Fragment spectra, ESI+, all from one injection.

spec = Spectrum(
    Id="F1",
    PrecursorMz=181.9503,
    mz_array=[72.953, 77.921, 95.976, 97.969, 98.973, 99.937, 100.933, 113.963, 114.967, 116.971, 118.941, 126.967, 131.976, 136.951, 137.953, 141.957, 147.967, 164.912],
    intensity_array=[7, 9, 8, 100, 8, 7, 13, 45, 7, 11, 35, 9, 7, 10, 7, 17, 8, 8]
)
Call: Likely inorganic or metal-containing ion. Retention time: 994 s.

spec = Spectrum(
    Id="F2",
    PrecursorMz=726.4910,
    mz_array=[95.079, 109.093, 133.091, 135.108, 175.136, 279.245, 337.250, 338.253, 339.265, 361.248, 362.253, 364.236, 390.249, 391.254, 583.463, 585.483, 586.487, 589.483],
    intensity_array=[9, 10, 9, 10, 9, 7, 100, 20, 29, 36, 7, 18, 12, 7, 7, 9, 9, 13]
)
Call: No annotation. Retention time: 747 s.

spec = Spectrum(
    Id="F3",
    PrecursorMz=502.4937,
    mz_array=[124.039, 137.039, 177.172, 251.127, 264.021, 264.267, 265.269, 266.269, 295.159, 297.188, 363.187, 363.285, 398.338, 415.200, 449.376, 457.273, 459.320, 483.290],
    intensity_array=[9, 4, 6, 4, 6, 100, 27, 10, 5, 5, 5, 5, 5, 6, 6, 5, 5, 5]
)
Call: Best ion formula, uncertain: C34H64NO+. A better scan would help confirm this. Retention time: 768 s.
Peak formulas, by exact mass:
  264.267 C18H34N+

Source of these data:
Sample origin: Homo sapiens
MS platform: maXis
Preparation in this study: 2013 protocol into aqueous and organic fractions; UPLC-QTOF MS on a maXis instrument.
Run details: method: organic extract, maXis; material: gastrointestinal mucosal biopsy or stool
Title: Human dataset
Accession: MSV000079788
